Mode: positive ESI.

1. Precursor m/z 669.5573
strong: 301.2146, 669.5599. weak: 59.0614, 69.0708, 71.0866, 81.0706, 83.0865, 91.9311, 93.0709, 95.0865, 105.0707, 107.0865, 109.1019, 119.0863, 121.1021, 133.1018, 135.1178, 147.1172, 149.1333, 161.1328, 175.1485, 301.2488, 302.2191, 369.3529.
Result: A weak lead: CE 18:3, C45H74O2, [M+Na]+. Estimated probability 0.54. Retention 1000 s.
Fragment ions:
669.5599 C45H74NaO2+ (precursor)
301.2146 C18H30NaO2+
161.1328 C12H17+
149.1333 C11H17+
147.1172 C11H15+
135.1178 C10H15+
133.1018 C10H13+
121.1021 C9H13+
119.0863 C9H11+
109.1019 C8H13+
107.0865 C8H11+
105.0707 C8H9+
95.0865 C7H11+
93.0709 C7H9+
83.0865 C6H11+
81.0706 C6H9+
71.0866 C5H11+
69.0708 C5H9+

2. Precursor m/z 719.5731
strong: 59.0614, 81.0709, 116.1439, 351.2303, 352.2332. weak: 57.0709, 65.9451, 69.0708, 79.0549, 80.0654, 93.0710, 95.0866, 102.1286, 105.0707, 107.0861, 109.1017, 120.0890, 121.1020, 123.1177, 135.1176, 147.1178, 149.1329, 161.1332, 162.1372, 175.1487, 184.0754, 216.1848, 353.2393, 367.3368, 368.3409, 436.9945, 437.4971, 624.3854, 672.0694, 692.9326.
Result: Best ion formula, uncertain: C49H76NaO2+. A better scan would help confirm this. Much of the strong signal is not assigned to this ion. Retention 1000 s.

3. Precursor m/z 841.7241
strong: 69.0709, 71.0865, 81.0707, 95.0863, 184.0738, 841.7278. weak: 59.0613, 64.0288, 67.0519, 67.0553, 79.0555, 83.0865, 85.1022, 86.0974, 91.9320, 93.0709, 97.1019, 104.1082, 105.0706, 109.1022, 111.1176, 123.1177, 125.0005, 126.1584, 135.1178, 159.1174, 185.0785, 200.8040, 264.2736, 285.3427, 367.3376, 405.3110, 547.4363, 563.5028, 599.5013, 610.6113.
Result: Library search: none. No confident formula. By mass alone: 135.1178 C10H15+, 123.1177 C9H15+, 111.1176 C8H15+, 109.1022 C8H13+, 104.1082 C5H14NO+, 97.1019 C7H13+, 95.0863 C7H11+, 86.0974 C5H12N+, 85.1022 C6H13+, 83.0865 C6H11+, 81.0707 C6H9+, 79.0555 C6H7+, 71.0865 C5H11+, 69.0709 C5H9+, 67.0553 C5H7+, 59.0613 C2H7N2+. Retention 1000 s.

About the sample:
Organism: Homo sapiens
MS platform: Q-Exactive
Preparation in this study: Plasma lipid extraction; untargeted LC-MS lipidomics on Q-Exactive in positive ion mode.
Method: positive mode LC-MS, Q-Exactive
Material: plasma
Clinical group: normal control
Study: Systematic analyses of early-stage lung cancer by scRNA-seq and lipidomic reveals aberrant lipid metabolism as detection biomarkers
